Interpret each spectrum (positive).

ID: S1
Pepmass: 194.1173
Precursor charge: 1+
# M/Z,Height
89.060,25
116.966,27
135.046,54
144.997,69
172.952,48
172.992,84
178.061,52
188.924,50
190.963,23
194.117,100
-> Tentative composition C11H16NO2+. Much of the strong signal is not assigned to this ion. RT = 31 s

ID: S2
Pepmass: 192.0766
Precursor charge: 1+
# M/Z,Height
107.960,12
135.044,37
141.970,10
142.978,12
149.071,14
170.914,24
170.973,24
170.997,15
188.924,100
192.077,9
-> Likely formula C9H9N3O2 ([M+H]+, ion C9H10N3O2+). Much of the strong signal is not assigned to this ion. RT = 30 s

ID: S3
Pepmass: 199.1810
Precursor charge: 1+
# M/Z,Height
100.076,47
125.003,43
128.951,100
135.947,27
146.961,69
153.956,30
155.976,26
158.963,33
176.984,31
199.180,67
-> Tentative composition C11H23N2O+. This ion alone may not settle the call. Much of the strong signal is not assigned to this ion. RT = 30 s

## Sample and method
Organism or sample type: Homo sapiens
Acquired on: Q Exactive
Preparation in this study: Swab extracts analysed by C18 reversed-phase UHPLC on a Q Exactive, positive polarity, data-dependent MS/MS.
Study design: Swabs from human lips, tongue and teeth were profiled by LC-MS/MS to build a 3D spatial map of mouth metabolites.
Material: mouth swab
Method: C18 RP-UHPLC, Q Exactive, positive mode
Project: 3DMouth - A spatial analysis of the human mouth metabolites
